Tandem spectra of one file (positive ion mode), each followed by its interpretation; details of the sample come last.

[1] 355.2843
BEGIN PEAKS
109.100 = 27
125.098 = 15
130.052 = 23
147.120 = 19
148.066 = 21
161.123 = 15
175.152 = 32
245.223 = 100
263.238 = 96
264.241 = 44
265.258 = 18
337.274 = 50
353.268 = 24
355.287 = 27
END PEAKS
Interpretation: Ion formula C21H39O4+; adduct and structure open. Some main peaks are unassigned, so the spectrum may be mixed. RT 351 s.

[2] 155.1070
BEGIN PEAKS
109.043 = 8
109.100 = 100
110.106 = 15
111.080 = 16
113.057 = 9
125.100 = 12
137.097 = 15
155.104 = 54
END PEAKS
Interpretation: Losses from the precursor: H2O to 137.097. Formula candidates: C9H15O2+, score 0.91. Top candidate: [M+H]+ of C9H14O2. Assuming C9H15O2+: fragment formulas: 137.097 C9H13O+, 111.080 C7H11O+, 109.100 C8H13+. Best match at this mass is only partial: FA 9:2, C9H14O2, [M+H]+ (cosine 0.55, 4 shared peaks). RT 345 s.

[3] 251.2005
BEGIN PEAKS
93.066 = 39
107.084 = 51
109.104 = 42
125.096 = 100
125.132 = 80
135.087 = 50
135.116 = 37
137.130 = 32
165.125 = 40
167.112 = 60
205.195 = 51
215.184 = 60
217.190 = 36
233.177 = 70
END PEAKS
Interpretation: Losses from the precursor: CH2O2 to 205.195. By mass alone: 125.132 C9H17+. RT 346 s.

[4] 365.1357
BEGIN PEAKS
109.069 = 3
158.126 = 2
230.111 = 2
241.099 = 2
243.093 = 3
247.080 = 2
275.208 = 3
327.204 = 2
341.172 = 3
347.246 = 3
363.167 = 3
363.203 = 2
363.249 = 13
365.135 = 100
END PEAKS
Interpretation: Ion formula C20H22NaO5+; adduct and structure open. Another ion of the same compound would help confirm this. RT 343 s.

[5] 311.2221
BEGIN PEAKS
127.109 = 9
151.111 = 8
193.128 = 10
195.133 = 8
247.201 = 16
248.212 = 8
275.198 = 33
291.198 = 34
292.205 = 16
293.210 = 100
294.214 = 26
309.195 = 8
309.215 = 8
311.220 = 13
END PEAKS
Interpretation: Ion C18H31O4+, likely [M+H]+ of C18H30O4; structure open. Confidence 0.73. RT 350 s.
Peak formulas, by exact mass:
  311.220 C18H31O4+ precursor
  293.210 C18H29O3+ (H2O lost)
  275.198 C18H27O2+ (2 H2O lost)
  151.111 C10H15O+

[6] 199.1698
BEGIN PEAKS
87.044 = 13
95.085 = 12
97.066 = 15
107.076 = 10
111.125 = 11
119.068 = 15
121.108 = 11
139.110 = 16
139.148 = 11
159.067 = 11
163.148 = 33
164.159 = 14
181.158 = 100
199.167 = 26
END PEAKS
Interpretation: Tentatively 5-Dodecanolide, CCCCCCCC1CCCC(=O)O1 or a related isomer (C12H22O2, [M+H]+). Likely class: Lactones. Confidence 0.62. RT 352 s.
Peak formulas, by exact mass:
  199.167 C12H23O2+ precursor
  181.158 C12H21O+ (H2O lost)
  163.148 C12H19+ (2 H2O lost)
  139.148 C10H19+ (C2H4O2 lost)
  97.066 C6H9O+
  95.085 C7H11+
  87.044 C4H7O2+
Candidates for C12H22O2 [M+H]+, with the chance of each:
  5-Dodecanolide, CCCCCCCC1CCCC(=O)O1: 17%
  3,5-dibutyloxolan-2-one, CCCCC1CC(CCCC)C(=O)O1: 4%
  6-hexyl-4-methyloxan-2-one, CCCCCCC1CC(C)CC(=O)O1: 4%
  not listed: 75%

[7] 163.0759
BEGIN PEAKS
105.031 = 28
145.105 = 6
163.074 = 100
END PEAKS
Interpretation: Best ion formula, uncertain: C10H11O2+. A better scan would help confirm this. RT 347 s.

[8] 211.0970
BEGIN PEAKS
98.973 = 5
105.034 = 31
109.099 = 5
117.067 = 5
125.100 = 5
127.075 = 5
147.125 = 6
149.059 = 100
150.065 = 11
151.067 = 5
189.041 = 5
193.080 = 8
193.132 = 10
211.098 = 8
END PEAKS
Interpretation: [M+H]+ of C11H14O4, probably 2-(2-Hydroxyethoxy)ethyl benzoate, O=C(OCCOCCO)c1ccccc1. Likely class: Benzene and substituted derivatives. A better scan would help confirm this. Confidence 0.71. RT 347 s.
Peak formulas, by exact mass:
  211.098 C11H15O4+ precursor
  149.059 C9H9O2+ (C2H6O2 lost)
  127.075 C7H11O2+ (C4H4O2 lost)
  105.034 C7H5O+ benzoyl
Candidates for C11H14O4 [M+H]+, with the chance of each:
  2-(2-Hydroxyethoxy)ethyl benzoate, O=C(OCCOCCO)c1ccccc1: 71%
  not listed: 29%

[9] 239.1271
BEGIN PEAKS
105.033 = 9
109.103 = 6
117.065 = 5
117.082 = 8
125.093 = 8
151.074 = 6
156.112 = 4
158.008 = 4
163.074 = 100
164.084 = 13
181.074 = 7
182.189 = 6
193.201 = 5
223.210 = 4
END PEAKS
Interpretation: Ion C13H19O4+, likely [M+H]+ of C13H18O4; structure open. A better scan would help confirm this. Confidence 0.93. RT 348 s.
Peak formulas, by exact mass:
  163.074 C10H11O2+ (C3H8O2 lost)
  151.074 C9H11O2+ (C4H8O2 lost)
  109.103 C8H13+
  105.033 C7H5O+
Candidates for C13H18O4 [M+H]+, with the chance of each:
  1-(2-hydroxypropoxy)propan-2-yl benzoate, CC(O)COCC(C)OC(=O)c1ccccc1: 17%
  1-(1-hydroxypropan-2-yloxy)propan-2-yl benzoate, CC(CO)OCC(C)OC(=O)c1ccccc1: 8%
  2-(2-hydroxypropoxy)propyl benzoate, CC(O)COC(C)COC(=O)c1ccccc1: 8%
  3-(3-hydroxypropoxy)propyl benzoate, O=C(OCCCOCCCO)c1ccccc1: 5%
  2-(1-hydroxypropan-2-yloxy)propyl benzoate, CC(CO)OC(C)COC(=O)c1ccccc1: 4%
  not listed: 58%

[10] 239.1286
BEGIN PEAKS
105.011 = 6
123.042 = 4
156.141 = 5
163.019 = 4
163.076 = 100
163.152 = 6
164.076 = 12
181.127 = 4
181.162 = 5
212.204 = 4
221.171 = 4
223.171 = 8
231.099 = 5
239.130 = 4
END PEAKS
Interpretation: Ion C13H19O4+, likely [M+H]+ of C13H18O4; structure open. A better scan would help confirm this. Confidence 0.93. RT 347 s.
Peak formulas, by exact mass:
  239.130 C13H19O4+ precursor
  163.076 C10H11O2+ (C3H8O2 lost)
  123.042 C7H7O2+
Candidates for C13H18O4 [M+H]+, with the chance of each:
  1-(2-hydroxypropoxy)propan-2-yl benzoate, CC(O)COCC(C)OC(=O)c1ccccc1: 30%
  3-(3-hydroxypropoxy)propyl benzoate, O=C(OCCCOCCCO)c1ccccc1: 11%
  2-(2-hydroxypropoxy)propyl benzoate, CC(O)COC(C)COC(=O)c1ccccc1: 5%
  1-(1-hydroxypropan-2-yloxy)propan-2-yl benzoate, CC(CO)OCC(C)OC(=O)c1ccccc1: 5%
  2-(1-hydroxypropan-2-yloxy)propyl benzoate, CC(CO)OC(C)COC(=O)c1ccccc1: 3%
  not listed: 46%

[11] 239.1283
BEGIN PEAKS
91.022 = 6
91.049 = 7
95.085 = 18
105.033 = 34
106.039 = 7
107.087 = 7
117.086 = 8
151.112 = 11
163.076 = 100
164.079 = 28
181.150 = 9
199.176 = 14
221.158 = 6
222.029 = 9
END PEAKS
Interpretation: Best ion formula, uncertain: C13H19O4+. Confidence 0.57. RT 350 s.
Peak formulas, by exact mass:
  163.076 C10H11O2+ (C3H8O2 lost)
  151.112 C10H15O+ (C3H4O3 lost)
  107.087 C8H11+
  105.033 C7H5O+
  95.085 C7H11+
Candidates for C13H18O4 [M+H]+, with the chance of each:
  1-(2-hydroxypropoxy)propan-2-yl benzoate, CC(O)COCC(C)OC(=O)c1ccccc1: 29%
  1-(1-hydroxypropan-2-yloxy)propan-2-yl benzoate, CC(CO)OCC(C)OC(=O)c1ccccc1: 4%
  not listed: 67%

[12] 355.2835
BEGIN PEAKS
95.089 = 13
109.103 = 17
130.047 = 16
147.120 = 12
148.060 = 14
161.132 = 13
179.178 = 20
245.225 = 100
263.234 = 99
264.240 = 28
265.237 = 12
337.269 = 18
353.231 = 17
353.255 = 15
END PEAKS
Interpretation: A weak lead: MG 18:2, C21H38O4, [M+H]+. Confidence 0.64. RT 348 s.
Peak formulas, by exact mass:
  263.234 C18H31O+ (C3H8O3 lost)
  245.225 C18H29+
  179.178 C13H23+
  161.132 C12H17+

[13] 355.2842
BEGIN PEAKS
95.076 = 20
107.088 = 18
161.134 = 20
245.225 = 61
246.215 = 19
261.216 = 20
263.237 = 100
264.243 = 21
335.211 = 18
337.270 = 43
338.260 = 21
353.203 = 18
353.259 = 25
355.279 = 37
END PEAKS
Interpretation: Probably MG 18:2, C21H38O4, as [M+H]+. Confidence 0.74. RT 342 s.
Peak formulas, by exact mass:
  337.270 C21H37O3+ (H2O lost)
  263.237 C18H31O+ (C3H8O3 lost)
  245.225 C18H29+
  161.134 C12H17+

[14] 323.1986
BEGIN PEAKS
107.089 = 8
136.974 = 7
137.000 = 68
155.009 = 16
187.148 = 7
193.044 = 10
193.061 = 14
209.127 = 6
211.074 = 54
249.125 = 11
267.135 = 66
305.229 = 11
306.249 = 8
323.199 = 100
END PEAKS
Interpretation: Best ion formula, uncertain: C15H32O5P+. Confidence 0.66. RT 349 s.
Peak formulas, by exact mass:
  267.135 C11H24O5P+ (C4H8 lost)
  249.125 C11H22O4P+ (C4H10O lost)
  211.074 C7H16O5P+
  193.061 C7H14O4P+
  187.148 C14H19+
  155.009 C3H8O5P+
  137.000 C3H6O4P+
Candidates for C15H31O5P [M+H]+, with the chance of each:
  butyl 3-dibutoxyphosphorylpropanoate, CCCCOC(=O)CCP(=O)(OCCCC)OCCCC: 42%
  butyl 2-dibutoxyphosphorylpropanoate, CCCCOC(=O)C(C)P(=O)(OCCCC)OCCCC: 7%
  not listed: 51%

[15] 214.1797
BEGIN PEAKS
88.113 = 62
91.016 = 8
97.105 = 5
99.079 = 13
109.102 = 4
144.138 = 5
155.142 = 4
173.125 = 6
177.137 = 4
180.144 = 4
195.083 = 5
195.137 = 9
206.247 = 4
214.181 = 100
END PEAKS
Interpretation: Best ion formula, uncertain: C12H24NO2+. Confidence 0.68. RT 340 s.
Peak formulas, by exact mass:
  214.181 C12H24NO2+ precursor
  155.142 C10H19O+ (C2H5NO lost)
  144.138 C8H18NO+ (C4H6O lost)
  109.102 C8H13+
  99.079 C6H11O+
  88.113 C5H14N+

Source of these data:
Species: Homo sapiens
Acquired on: maXis
Extract: 80% methanol
Clinical group: deceased
Method: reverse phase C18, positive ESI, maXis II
Material: skin swab
Treatment: decomposition of donor body outdoors
Project: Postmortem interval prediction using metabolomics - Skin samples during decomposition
